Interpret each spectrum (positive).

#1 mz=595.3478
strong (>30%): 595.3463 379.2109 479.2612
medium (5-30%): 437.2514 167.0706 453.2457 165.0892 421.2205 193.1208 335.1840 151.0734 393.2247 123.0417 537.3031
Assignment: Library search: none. No confident formula. Fragments with one fitting formula: 167.0706 C9H11O3+. RT = 236 s

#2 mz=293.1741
strong (>30%): 293.1735 [C17H25O4+ (precursor)] 123.0419 93.0701 [C7H9+] 275.2010
medium (5-30%): 235.1312 183.0998 95.0857 [C7H11+] 149.0964 [C10H13O+] 151.1119 [C10H15O+] 111.0808 [C7H11O+] 177.0895 123.0807 [C8H11O+] 107.0858 [C8H11+] 99.0806 [C6H11O+]
Assignment: Ion formula C17H25O4+; adduct and structure open. This scan alone may not settle the call. Estimated probability 0.90. RT = 237 s

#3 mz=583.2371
strong (>30%): 143.0858 [C11H11+] 583.2364 [C26H40NaO13+ (precursor)] 523.2153 [C24H36NaO11+ (loss of C2H4O2)] 201.1277 [C14H17O+] 463.1946 [C22H32NaO9+] 95.0493 [C6H7O+] 403.1735 [C20H28NaO7+]
medium (5-30%): 117.0701 [C9H9+] 343.1525 [C18H24NaO5+] 159.1170 [C12H15+] 183.1172 [C14H15+] 283.1306 [C16H20NaO3+] 91.0544 [C7H7+] 155.0853 [C12H11+]
Assignment: Ion formula probably C26H40NaO13+. Estimated probability 0.74. RT = 244 s

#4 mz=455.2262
strong (>30%): 455.2258 [C21H36NaO9+ (precursor)]
medium (5-30%): 211.0945 [C9H16NaO4+] 267.1209 [C12H20NaO5+] 189.1124 [C9H17O4+] 125.0964 [C8H13O+] 245.1389 [C12H21O5+]
weak (<5%): 97.1015 [C7H13+] 83.0858 [C6H11+] 107.0854 [C8H11+] 171.1020 [C9H15O3+] 93.0701 [C7H9+] 55.0548 81.0702 119.0860
Assignment: Ion formula probably C21H36NaO9+. RT = 235 s

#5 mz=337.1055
strong (>30%): 337.1053 [C18H18NaO5+ (precursor)]
medium (5-30%): 167.1071 [C10H15O2+] 125.0963 [C8H13O+]
weak (<5%): 211.0945 319.1902 95.0858 [C7H11+] 93.0699 [C7H9+] 307.0943 [C17H16NaO4+ (loss of CH2O)] 109.0651 [C7H9O+] 123.0806 [C8H11O+] 121.1013 [C9H13+] 99.0805 [C6H11O+] 69.0339 [C4H5O+] 111.0806 [C7H11O+]
Assignment: Ion formula probably C18H18NaO5+. Estimated probability 0.59. RT = 242 s

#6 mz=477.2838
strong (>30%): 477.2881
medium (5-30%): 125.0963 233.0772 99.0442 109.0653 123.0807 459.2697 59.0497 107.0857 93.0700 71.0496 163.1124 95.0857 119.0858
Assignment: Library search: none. No confident formula. Fragments with one fitting formula: 163.1124 C11H15O+, 125.0963 C8H13O+, 123.0807 C8H11O+, 119.0858 C9H11+, 109.0653 C7H9O+, 107.0857 C8H11+, 99.0442 C5H7O2+, 95.0857 C7H11+, 93.0700 C7H9+, 71.0496 C4H7O+, 59.0497 C3H7O+. RT = 236 s

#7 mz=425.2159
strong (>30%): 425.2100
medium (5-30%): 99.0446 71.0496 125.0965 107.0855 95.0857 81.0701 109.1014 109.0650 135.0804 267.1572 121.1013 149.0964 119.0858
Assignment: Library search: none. Formula candidates: C20H34NaO8+, score 0.10. Fragments with one fitting formula: 149.0964 C10H13O+, 135.0804 C9H11O+, 125.0965 C8H13O+, 121.1013 C9H13+, 119.0858 C9H11+, 109.1014 C8H13+, 109.0650 C7H9O+, 107.0855 C8H11+, 99.0446 C5H7O2+, 95.0857 C7H11+, 81.0701 C6H9+, 71.0496 C4H7O+. RT = 243 s

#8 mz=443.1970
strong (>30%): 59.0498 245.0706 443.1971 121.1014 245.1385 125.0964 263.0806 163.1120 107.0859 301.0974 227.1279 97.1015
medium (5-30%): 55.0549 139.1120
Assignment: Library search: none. No confident formula. Fragments with one fitting formula: 163.1120 C11H15O+, 139.1120 C9H15O+, 125.0964 C8H13O+, 121.1014 C9H13+, 107.0859 C8H11+, 97.1015 C7H13+, 59.0498 C3H7O+. RT = 232 s

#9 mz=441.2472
strong (>30%): 441.2472
medium (5-30%): 125.0964 107.0858 97.1013 352.1316 95.0855 55.0548 133.1013 79.0546 93.0701 225.1114 99.0442 83.0857 81.0701
Assignment: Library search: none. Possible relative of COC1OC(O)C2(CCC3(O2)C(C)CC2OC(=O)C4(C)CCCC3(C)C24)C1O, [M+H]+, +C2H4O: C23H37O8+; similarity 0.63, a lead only. Formula candidates: C23H37O8+, score 0.10. Fragments with one fitting formula: 133.1013 C10H13+, 125.0964 C8H13O+, 107.0858 C8H11+, 99.0442 C5H7O2+, 97.1013 C7H13+, 95.0855 C7H11+, 93.0701 C7H9+, 83.0857 C6H11+, 81.0701 C6H9+, 79.0546 C6H7+, 55.0548 C4H7+. RT = 241 s

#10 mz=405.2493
strong (>30%): 125.0964 [C8H13O+] 189.1123 [C9H17O4+] 387.2401 97.1014 [C7H13+] 227.1280 [C12H19O4+]
medium (5-30%): 245.1391 [C12H21O5+] 217.1435 [C11H21O4+] 83.0857 [C6H11+] 55.0549 [C4H7+] 107.0856 [C8H11+] 81.0701 [C6H9+] 135.0806 [C9H11O+] 369.2295 109.0652 [C7H9O+]
Assignment: Ion formula probably C20H37O8+. RT = 232 s

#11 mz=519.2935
strong (>30%): 519.2956 [C27H44NaO8+ (precursor)]
medium (5-30%): 363.2176 [C21H31O5+] 125.0965 [C8H13O+] 107.0859 [C8H11+] 403.2091 [C21H32NaO6+] 127.1119 [C8H15O+] 149.0963 [C10H13O+] 99.0441 [C5H7O2+] 95.0857 [C7H11+] 109.1013 [C8H13+] 121.1014 [C9H13+] 133.1013 [C10H13+] 111.0808 [C7H11O+] 97.0650 [C6H9O+]
Assignment: Ion formula probably C27H44NaO8+. Estimated probability 0.65. RT = 241 s

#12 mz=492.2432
strong (>30%): 117.0701 [C9H9+] 175.1121 [C12H15O+] 95.0494 [C6H7O+]
medium (5-30%): 157.1016 [C12H13+] 133.1015 [C10H13+] 235.1336 [C14H19O3+] 131.0858 [C10H11+] 91.0544 [C7H7+] 105.0700 [C8H9+] 129.0700 [C10H9+] 295.1544 [C16H23O5+] 355.1758 [C18H27O7+] 121.0649 [C8H9O+] 330.2623
Assignment: Likely formula C22H34O11 ([M+NH4]+, ion C22H38NO11+). Estimated probability 0.89. RT = 233 s

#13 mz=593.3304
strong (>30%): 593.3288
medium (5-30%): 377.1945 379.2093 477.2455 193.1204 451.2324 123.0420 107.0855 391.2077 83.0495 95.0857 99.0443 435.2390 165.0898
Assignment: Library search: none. Formula candidates: C30H50NaO10+, score 0.24. Fragments with one fitting formula: 107.0855 C8H11+, 99.0443 C5H7O2+, 95.0857 C7H11+, 83.0495 C5H7O+. RT = 243 s

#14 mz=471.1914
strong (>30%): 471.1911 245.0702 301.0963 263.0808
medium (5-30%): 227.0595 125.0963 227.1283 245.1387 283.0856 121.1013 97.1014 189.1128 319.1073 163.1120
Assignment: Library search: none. Formula candidates: C19H37O9P2+, score 0.24; C20H31N4O7S+, score 0.09. Fragments with one fitting formula: 163.1120 C11H15O+, 125.0963 C8H13O+, 121.1013 C9H13+, 97.1014 C7H13+. RT = 238 s

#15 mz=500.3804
strong (>30%): 59.0497 [C3H7O+] 117.0913 [C6H13O2+]
medium (5-30%): 175.1333 [C9H19O3+] 57.0341 [C3H5O+]
weak (<5%): 233.1757 [C12H25O4+] 115.0756
Assignment: Likely PPG (8), CC(O)COC(C)COC(C)COC(C)COC(C)COC(C)COC(C)COC(C)CO (C24H50O9, [M+NH4]+). Class: Organooxygen compounds. Estimated probability 0.72. RT = 240 s.
Possible structures for C24H50O9 [M+NH4]+ (probability): PPG (8), CC(O)COC(C)COC(C)COC(C)COC(C)COC(C)COC(C)COC(C)CO (0.72); CC(O)COC(C)COC(C)COC(C)COCC(C)OCC(C)OCC(C)OCC(C)O (0.06); none of these (0.22)

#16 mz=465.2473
strong (>30%): 123.0419 [C5H8NaO2+] 125.0962 [C8H13O+] 251.1258 [C12H20NaO4+]
medium (5-30%): 99.0443 [C5H7O2+] 349.1989 [C18H30NaO5+] 249.1103 [C12H18NaO4+] 165.0908 [C10H13O2+] 71.0495 [C4H7O+] 119.0854 [C9H11+] 163.0743 127.1118 [C8H15O+] 107.0856 [C8H11+] 143.1068 [C8H15O2+] 109.0653 [C7H9O+]
Assignment: Ion formula probably C23H38NaO8+. This scan alone may not settle the call. Estimated probability 0.64. RT = 243 s

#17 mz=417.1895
strong (>30%): 417.1877 [C21H30NaO7+ (precursor)] 233.0792 [C11H14NaO4+]
medium (5-30%): 167.0708 [C9H11O3+] 181.0496 [C9H9O4+] 191.0706 [C11H11O3+] 125.0964 [C8H13O+] 95.0856 [C7H11+] 99.0444 [C5H7O2+] 107.0858 [C8H11+] 109.1015 [C8H13+] 135.0808 [C9H11O+] 123.0808 [C8H11O+] 207.1004 [C10H16NaO3+] 133.1016 [C10H13+]
Assignment: Likely formula C21H30O7 ([M+Na]+, ion C21H30NaO7+). This scan alone may not settle the call. Estimated probability 0.82. RT = 243 s

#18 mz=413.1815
strong (>30%): 149.0601 [C9H9O2+]
medium (5-30%): 89.0600 [C4H9O2+] 123.0805 [C8H11O+] 95.0857 [C7H11+] 125.0962 [C8H13O+] 83.0858 [C6H11+] 97.1014 [C7H13+] 105.0338 [C7H5O+] 81.0703 [C6H9+] 193.0862 [C11H13O3+] 189.1125 [C9H17O4+] 115.0394 [C5H7O3+] 151.0757 [C9H11O2+] 227.1290 [C12H19O4+]
Assignment: Likely formula C20H28O9 ([M+H]+, ion C20H29O9+). This scan alone may not settle the call. Estimated probability 0.77. RT = 235 s

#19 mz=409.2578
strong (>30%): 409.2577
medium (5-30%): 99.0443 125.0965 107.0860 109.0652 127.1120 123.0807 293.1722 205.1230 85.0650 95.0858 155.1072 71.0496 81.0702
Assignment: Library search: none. Formula candidates: C23H37O6+, score 0.80. Under C23H37O6+: fragment formulas: 205.1230 C13H17O2+, 155.1072 C9H15O2+, 127.1120 C8H15O+, 125.0965 C8H13O+, 123.0807 C8H11O+, 109.0652 C7H9O+, 107.0860 C8H11+, 99.0443 C5H7O2+, 95.0858 C7H11+, 85.0650 C5H9O+, 81.0702 C6H9+, 71.0496 C4H7O+. RT = 237 s

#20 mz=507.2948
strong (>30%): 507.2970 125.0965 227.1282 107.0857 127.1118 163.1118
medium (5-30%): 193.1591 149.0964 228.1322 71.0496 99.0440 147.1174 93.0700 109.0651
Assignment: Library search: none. Formula candidates: C28H43O8+, score 0.51. Under C28H43O8+: main product ions: 227.1282 C12H19O4+, 193.1591 C13H21O+, 163.1118 C11H15O+, 149.0964 C10H13O+, 147.1174 C11H15+, 127.1118 C8H15O+, 125.0965 C8H13O+, 109.0651 C7H9O+, 107.0857 C8H11+, 99.0440 C5H7O2+, 93.0700 C7H9+, 71.0496 C4H7O+. RT = 244 s

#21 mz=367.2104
strong (>30%): 367.2100 [C18H32NaO6+ (precursor)]
medium (5-30%): 285.1008 349.2026 267.0903 229.0748 99.0443 [C5H7O2+] 275.1999 109.0651 [C7H9O+] 247.0855 125.0962 [C8H13O+] 151.0737 [C7H12NaO2+] 123.0806 [C8H11O+] 93.0702 [C7H9+] 95.0855 [C7H11+]
Assignment: Ion formula probably C18H32NaO6+. This scan alone may not settle the call. Estimated probability 0.61. RT = 244 s

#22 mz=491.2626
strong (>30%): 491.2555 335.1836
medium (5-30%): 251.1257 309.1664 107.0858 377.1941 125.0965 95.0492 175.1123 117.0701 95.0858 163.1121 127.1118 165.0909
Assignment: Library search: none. Formula candidates: C25H40NaO8+, score 0.12. Fragments with one fitting formula: 163.1121 C11H15O+, 127.1118 C8H15O+, 125.0965 C8H13O+, 117.0701 C9H9+, 107.0858 C8H11+, 95.0858 C7H11+, 95.0492 C6H7O+. RT = 236 s

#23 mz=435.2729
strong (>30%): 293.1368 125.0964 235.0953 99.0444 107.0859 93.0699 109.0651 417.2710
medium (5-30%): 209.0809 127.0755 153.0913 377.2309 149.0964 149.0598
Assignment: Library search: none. No confident formula. Fragments with one fitting formula: 153.0913 C9H13O2+, 149.0964 C10H13O+, 127.0755 C7H11O2+, 125.0964 C8H13O+, 109.0651 C7H9O+, 107.0859 C8H11+, 99.0444 C5H7O2+, 93.0699 C7H9+. RT = 237 s

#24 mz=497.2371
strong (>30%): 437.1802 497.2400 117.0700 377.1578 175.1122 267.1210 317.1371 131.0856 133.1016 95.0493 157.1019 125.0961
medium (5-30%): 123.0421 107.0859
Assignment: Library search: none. Formula candidates: C24H34N4NaO6+, score 0.08. Fragments with one fitting formula: 157.1019 C12H13+, 133.1016 C10H13+, 131.0856 C10H11+, 125.0961 C8H13O+, 117.0700 C9H9+, 107.0859 C8H11+, 95.0493 C6H7O+. RT = 230 s

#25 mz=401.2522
strong (>30%): 97.1013 [C7H13+] 125.0963 [C8H13O+] 203.1279 [C10H19O4+] 121.1014 [C9H13+] 139.1119 [C9H15O+] 83.0858 [C6H11+] 189.1127 [C9H17O4+] 107.0857 [C8H11+] 81.0702 [C6H9+] 55.0548 [C4H7+] 69.0704 [C5H9+] 93.0702 [C7H9+]
medium (5-30%): 79.0545 [C6H7+] 95.0858 [C7H11+]
Assignment: Ion formula probably C21H37O7+. This scan alone may not settle the call. Estimated probability 0.71. RT = 242 s

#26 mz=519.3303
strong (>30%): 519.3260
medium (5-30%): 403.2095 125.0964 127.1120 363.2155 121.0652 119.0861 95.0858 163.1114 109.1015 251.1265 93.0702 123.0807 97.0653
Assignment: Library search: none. Formula candidates: C28H48NaO7+, score 0.34. Fragments with one fitting formula: 127.1120 C8H15O+, 125.0964 C8H13O+, 123.0807 C8H11O+, 121.0652 C8H9O+, 119.0861 C9H11+, 109.1015 C8H13+, 97.0653 C6H9O+, 95.0858 C7H11+, 93.0702 C7H9+. RT = 239 s

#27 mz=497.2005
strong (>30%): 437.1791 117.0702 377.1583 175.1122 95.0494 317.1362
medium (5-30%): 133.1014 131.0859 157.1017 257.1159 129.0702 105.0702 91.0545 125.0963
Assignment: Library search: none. Formula candidates: C22H34NaO11+, score 0.21. Losses from the precursor: C2H4O2 to 437.1791, C6H12O6 to 317.1362. Fragments with one fitting formula: 157.1017 C12H13+, 133.1014 C10H13+, 131.0859 C10H11+, 129.0702 C10H9+, 125.0963 C8H13O+, 117.0702 C9H9+, 105.0702 C8H9+, 95.0494 C6H7O+, 91.0545 C7H7+. RT = 232 s

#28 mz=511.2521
strong (>30%): 511.2506 [C24H40NaO10+ (precursor)] 267.1209 [C12H20NaO5+]
medium (5-30%): 323.1473 [C15H24NaO6+] 125.0964 [C8H13O+] 189.1119 [C9H17O4+] 245.1381 [C12H21O5+] 107.0855 [C8H11+]
weak (<5%): 97.1011 [C7H13+] 93.0700 [C7H9+] 163.1115 [C11H15O+] 59.0496 [C3H7O+] 211.0953 [C9H16NaO4+] 81.0700 [C6H9+] 99.0444 [C5H7O2+]
Assignment: Ion formula probably C24H40NaO10+. Estimated probability 0.88. RT = 236 s

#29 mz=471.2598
strong (>30%): 125.0963 [C8H13O+] 97.1014 [C7H13+] 163.1121 [C11H15O+] 471.2585 [C24H39O9+ (precursor)] 189.1122 [C9H17O4+] 227.1277 [C12H19O4+] 107.0858 [C8H11+] 111.0443 [C6H7O2+] 191.1071 [C12H15O2+] 181.1221 [C11H17O2+] 135.1170 [C10H15+] 83.0859 [C6H11+] 153.1275 [C10H17O+] 93.0701 [C7H9+]
Assignment: Ion formula probably C24H39O9+. Estimated probability 0.88. RT = 233 s

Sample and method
Sample origin: Homo sapiens
Acquired on: Q Exactive
Method: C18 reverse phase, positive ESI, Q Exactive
Clinical group: Staphylococcus aureus device infection
Time: day 3
Extract: methanol-water (4:1)
Material: saliva swab
Treatment: bacteriophage therapy with antibiotics
Dataset: Bacteriophage
